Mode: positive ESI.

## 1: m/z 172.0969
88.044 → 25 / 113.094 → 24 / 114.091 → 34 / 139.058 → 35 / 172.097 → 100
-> Ion formula probably C8H14NO3+. A better scan would help confirm this. Elutes at 7.4 min.

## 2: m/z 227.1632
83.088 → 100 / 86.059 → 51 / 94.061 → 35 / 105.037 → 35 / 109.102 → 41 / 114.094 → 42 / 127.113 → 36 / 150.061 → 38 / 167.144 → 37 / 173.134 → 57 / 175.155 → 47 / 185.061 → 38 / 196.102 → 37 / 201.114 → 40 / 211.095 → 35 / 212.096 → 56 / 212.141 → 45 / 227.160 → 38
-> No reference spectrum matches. No formula scored well. Small ions: 109.102 C8H13+. Elutes at 7.4 min.

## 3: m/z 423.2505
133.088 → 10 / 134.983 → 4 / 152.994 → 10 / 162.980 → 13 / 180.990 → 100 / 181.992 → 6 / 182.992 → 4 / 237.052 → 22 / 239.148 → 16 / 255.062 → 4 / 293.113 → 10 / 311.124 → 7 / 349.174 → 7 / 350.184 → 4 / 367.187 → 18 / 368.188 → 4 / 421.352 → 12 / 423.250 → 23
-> Likely dibutyl 2-dibutoxyphosphorylbutanedioate, CCCCOC(=O)CC(C(=O)OCCCC)P(=O)(OCCCC)OCCCC (C20H39O7P, [M+H]+). Confidence 0.74. Elutes at 6.9 min.
Chance of each structure for C20H39O7P [M+H]+: dibutyl 2-dibutoxyphosphorylbutanedioate, CCCCOC(=O)CC(C(=O)OCCCC)P(=O)(OCCCC)OCCCC 0.74; not listed 0.26
Assigned peaks: 152.994 = C3H6O5P+; 162.980 = C4H4O5P+; 180.990 = C4H6O6P+; 237.052 = C8H14O6P+; 255.062 = C8H16O7P+; 293.113 = C12H22O6P+; 311.124 = C12H24O7P+; 367.187 = C16H32O7P+ (C4H8 lost); 423.250 = precursor

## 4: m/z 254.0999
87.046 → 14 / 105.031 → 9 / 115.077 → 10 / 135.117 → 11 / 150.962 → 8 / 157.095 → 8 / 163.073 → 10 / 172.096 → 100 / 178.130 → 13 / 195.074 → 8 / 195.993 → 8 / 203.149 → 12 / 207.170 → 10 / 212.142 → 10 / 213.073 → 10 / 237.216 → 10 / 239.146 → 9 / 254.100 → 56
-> Ion formula probably C10H17NNaO5+. A better scan would help confirm this. Confidence 0.76. Elutes at 7.1 min.
Chance of each structure for C10H17NO5 [M+Na]+: 2-[acetyl(2-acetyloxyethyl)amino]ethyl acetate, CC(=O)OCCN(CCOC(C)=O)C(C)=O 0.30; (2-acetamido-3-acetyloxybutyl) acetate, CC(=O)NC(COC(C)=O)C(C)OC(C)=O 0.03; not listed 0.67
Assigned peaks: 87.046 = C4H7O2+; 105.031 = C5H6NaO+; 163.073 = C8H12NaO2+ (C2H5NO3 lost); 213.073 = C8H14NaO5+ (C2H3N lost); 254.100 = precursor

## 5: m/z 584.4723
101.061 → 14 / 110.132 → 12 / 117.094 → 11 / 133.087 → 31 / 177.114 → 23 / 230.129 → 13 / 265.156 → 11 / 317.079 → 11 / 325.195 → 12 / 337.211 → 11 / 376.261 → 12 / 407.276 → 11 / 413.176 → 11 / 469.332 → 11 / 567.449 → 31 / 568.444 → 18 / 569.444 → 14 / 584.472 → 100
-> Ion formula probably C30H66NO9+. Elutes at 7.0 min.

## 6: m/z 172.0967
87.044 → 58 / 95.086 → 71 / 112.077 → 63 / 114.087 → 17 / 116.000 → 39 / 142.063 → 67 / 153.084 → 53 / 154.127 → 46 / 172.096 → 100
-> Ion formula probably C8H14NO3+. Confidence 0.64. Elutes at 7.3 min.
Assigned peaks: 87.044 = C4H7O2+ (C4H7NO lost); 95.086 = C7H11+ (CH3NO3 lost); 112.077 = C6H10NO+ (C2H4O2 lost); 172.096 = precursor

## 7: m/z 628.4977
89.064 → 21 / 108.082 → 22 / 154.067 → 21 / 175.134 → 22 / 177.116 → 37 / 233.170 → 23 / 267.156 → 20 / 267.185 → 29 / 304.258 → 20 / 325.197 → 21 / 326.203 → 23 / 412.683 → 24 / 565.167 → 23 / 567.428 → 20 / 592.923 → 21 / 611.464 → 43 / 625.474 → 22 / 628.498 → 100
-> Ion formula probably C32H70NO10+. A better scan would help confirm this. Elutes at 7.1 min.

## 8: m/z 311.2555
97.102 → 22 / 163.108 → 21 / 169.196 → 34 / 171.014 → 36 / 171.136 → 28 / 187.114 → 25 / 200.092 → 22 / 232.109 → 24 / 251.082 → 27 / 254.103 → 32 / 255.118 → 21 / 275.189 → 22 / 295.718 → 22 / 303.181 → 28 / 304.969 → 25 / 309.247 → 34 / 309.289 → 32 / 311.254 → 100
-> Ion formula probably C17H36NaO3+. Another ion of the same compound would help confirm this. Much of the strong signal is not assigned to this ion. Elutes at 7.2 min.

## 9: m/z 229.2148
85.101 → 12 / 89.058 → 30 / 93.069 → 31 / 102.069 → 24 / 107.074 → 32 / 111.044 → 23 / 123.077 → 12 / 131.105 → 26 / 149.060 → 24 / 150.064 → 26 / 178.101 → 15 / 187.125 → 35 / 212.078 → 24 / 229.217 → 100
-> Ion formula probably C14H29O2+. A better scan would help confirm this. Elutes at 7.2 min.

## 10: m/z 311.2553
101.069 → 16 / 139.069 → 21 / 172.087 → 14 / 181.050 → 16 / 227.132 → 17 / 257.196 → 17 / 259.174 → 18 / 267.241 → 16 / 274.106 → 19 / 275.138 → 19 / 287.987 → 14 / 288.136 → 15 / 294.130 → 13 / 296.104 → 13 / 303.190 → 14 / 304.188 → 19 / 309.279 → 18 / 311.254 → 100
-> Ion formula probably C17H36NaO3+. Another ion of the same compound would help confirm this. Much of the strong signal is not assigned to this ion. Elutes at 7.1 min.

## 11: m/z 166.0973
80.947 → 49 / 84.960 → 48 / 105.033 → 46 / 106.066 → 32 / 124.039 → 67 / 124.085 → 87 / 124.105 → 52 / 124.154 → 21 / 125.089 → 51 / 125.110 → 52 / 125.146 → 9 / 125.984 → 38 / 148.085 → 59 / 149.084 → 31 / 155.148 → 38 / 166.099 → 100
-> Composition C8H12N3O+; not identified further. A better scan would help confirm this. Much of the strong signal is not assigned to this ion. Elutes at 7.2 min.

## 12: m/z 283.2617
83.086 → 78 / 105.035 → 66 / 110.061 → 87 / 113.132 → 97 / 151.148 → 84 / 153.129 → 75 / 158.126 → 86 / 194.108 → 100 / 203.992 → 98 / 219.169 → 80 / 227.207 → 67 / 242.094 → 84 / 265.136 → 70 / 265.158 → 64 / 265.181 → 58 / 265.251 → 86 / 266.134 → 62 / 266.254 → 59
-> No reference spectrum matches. No formula scored well. Neutral losses: H2O to 265.251. Small ions: 113.132 C8H17+, 83.086 C6H11+. Elutes at 7.3 min.

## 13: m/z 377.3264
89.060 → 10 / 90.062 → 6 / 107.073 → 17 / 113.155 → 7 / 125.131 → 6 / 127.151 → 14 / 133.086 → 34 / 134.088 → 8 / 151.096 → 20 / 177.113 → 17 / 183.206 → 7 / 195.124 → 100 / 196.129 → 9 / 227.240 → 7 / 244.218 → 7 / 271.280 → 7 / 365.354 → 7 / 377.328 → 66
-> Likely formula C21H44O5 ([M+H]+, ion C21H45O5+). Class: Organooxygen compounds. Confidence 0.89. Elutes at 6.8 min.
Chance of each structure for C21H44O5 [M+H]+: 2-[2-[2-(2-tridecoxyethoxy)ethoxy]ethoxy]ethanol, CCCCCCCCCCCCCOCCOCCOCCOCCO 0.36; 2-[2-[2-(2-tridecan-5-yloxyethoxy)ethoxy]ethoxy]ethanol, CCCCCCCCC(CCCC)OCCOCCOCCOCCO 0.08; 2-[2-[2-(2-tridecan-6-yloxyethoxy)ethoxy]ethoxy]ethanol, CCCCCCCC(CCCCC)OCCOCCOCCOCCO 0.07; 2-[2-[2-(2-tridecan-7-yloxyethoxy)ethoxy]ethoxy]ethanol, CCCCCCC(CCCCCC)OCCOCCOCCOCCO 0.07; 1-[2-[2-[2-(2-hexoxyethoxy)ethoxy]ethoxy]ethoxy]heptane, CCCCCCCOCCOCCOCCOCCOCCCCCC 0.06; not listed 0.36
Assigned peaks: 151.096 = C6H15O4+; 195.124 = C8H19O5+; 377.328 = precursor

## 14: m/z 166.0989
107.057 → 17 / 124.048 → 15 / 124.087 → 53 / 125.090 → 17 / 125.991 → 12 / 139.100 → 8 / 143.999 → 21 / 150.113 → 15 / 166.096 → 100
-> Ion formula probably C8H12N3O+. A better scan would help confirm this. Elutes at 7.3 min.

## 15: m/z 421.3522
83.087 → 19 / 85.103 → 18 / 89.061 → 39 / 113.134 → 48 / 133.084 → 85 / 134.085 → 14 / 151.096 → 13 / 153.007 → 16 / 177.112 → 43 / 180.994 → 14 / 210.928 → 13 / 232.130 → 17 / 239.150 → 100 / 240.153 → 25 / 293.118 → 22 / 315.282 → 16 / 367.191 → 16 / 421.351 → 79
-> Likely formula C23H48O6 ([M+H]+, ion C23H49O6+). Much of the strong signal is not assigned to this ion. Elutes at 6.8 min.

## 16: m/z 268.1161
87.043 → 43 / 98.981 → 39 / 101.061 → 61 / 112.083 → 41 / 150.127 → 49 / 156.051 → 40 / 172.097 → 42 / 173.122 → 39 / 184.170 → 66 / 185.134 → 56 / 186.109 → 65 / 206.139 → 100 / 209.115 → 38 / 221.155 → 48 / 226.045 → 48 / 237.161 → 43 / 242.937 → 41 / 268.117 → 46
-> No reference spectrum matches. No formula scored well. Small ions: 101.061 C5H9O2+, 87.043 C4H7O2+. Elutes at 7.4 min.

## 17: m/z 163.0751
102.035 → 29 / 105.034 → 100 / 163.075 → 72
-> Likely formula C10H10O2 ([M+H]+, ion C10H11O2+). A better scan would help confirm this. Confidence 0.72. Elutes at 7.5 min.
Chance of each structure for C10H10O2 [M+H]+: Allyl benzoate, C=CCOC(=O)c1ccccc1 0.20; Benzoylacetone, CC(=O)CC(=O)c1ccccc1 0.11; 1-(7-methoxycyclohepta-1,3,4,6-tetraen-1-yl)ethanone, COC1=CC=C=CC=C1C(C)=O 0.08; not listed 0.61
Assigned peaks: 105.034 = C7H5O+ (C3H6O lost); 163.075 = precursor

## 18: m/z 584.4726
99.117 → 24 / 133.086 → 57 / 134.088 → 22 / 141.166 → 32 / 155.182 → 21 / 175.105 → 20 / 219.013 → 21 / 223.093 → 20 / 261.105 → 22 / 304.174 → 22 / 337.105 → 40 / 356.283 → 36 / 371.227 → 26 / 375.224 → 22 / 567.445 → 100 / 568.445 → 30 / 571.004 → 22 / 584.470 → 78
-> Ion formula probably C30H66NO9+. Elutes at 7.1 min.

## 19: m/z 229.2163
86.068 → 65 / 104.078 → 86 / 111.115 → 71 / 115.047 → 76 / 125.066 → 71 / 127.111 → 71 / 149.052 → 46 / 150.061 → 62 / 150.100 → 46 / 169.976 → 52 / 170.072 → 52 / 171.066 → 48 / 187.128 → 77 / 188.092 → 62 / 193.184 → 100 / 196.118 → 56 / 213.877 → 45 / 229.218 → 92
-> Ion formula probably C14H29O2+. A better scan would help confirm this. Much of the strong signal is not assigned to this ion. Elutes at 7.2 min.

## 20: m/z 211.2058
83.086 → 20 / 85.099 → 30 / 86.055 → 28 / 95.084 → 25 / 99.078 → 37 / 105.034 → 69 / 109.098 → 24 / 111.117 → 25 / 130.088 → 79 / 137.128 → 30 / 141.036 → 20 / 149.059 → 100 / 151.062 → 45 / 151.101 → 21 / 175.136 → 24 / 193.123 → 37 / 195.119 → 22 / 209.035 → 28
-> Composition C14H27O+; not identified further. A better scan would help confirm this. Much of the strong signal is not assigned to this ion. Elutes at 7.1 min.

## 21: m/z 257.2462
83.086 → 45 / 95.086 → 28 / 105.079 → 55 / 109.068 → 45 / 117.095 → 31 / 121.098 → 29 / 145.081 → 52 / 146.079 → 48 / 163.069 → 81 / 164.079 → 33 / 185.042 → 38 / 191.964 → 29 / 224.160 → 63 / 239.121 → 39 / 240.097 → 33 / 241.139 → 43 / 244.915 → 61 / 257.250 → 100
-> Ion formula probably C16H33O2+. A better scan would help confirm this. Much of the strong signal is not assigned to this ion. Elutes at 7.3 min.

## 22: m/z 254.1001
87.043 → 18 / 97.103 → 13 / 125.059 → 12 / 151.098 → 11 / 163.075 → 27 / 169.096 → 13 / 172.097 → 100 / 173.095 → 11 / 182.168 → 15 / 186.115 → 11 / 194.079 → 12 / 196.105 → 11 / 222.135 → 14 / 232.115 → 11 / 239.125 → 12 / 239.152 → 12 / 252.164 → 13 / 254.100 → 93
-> Ion formula probably C10H17NNaO5+. A better scan would help confirm this. Confidence 0.66. Elutes at 7.1 min.
Chance of each structure for C10H17NO5 [M+Na]+: 2-[acetyl(2-acetyloxyethyl)amino]ethyl acetate, CC(=O)OCCN(CCOC(C)=O)C(C)=O 0.26; not listed 0.74
Assigned peaks: 87.043 = C4H7O2+; 125.059 = C7H9O2+; 163.075 = C10H11O2+ (H6NNaO3 lost); 172.097 = C8H14NO3+ (C2H3NaO2 lost); 194.079 = C8H13NNaO3+ (C2H4O2 lost); 254.100 = precursor

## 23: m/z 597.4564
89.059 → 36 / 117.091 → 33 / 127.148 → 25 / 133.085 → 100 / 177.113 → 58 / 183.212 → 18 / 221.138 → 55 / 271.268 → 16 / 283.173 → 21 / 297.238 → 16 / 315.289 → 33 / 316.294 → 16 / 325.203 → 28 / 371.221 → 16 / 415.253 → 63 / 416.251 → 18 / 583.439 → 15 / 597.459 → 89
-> Ion formula probably C31H65O10+. Class: Organooxygen compounds. Confidence 0.57. Elutes at 6.8 min.
Chance of each structure for C31H64O10 [M+H]+: CCCCCCCCCCCCCOCCOCCOCCOCCOCCOCCOCCOCCOCCO 0.20; not listed 0.80
Assigned peaks: 89.059 = C4H9O2+; 117.091 = C6H13O2+; 127.148 = C9H19+; 133.085 = C6H13O3+; 177.113 = C8H17O4+; 183.212 = C13H27+; 221.138 = C10H21O5+; 283.173 = C12H27O7+; 315.289 = C19H39O3+; 325.203 = C18H29O5+; 415.253 = C18H39O10+; 583.439 = C30H63O10+ (CH2 lost); 597.459 = precursor

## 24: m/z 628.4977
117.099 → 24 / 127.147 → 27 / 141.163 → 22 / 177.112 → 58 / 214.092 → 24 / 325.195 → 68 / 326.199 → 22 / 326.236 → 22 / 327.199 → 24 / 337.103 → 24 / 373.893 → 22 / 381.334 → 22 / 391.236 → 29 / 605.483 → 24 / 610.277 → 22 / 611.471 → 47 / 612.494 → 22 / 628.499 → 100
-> Ion formula probably C32H70NO10+. A better scan would help confirm this. Elutes at 7.1 min.

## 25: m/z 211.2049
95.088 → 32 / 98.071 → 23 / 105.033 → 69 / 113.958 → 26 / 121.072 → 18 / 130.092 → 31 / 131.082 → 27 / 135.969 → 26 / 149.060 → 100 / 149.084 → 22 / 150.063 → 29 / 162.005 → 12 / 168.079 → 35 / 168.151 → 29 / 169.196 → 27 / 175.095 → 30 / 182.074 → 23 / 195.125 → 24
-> Composition C14H27O+; not identified further. A better scan would help confirm this. Much of the strong signal is not assigned to this ion. Elutes at 7.1 min.

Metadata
Source: Homo sapiens
Acquired on: maXis (Bruker Daltonics maXis series)
Preparation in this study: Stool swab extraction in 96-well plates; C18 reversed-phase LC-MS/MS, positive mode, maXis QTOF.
Material: human stool
Study: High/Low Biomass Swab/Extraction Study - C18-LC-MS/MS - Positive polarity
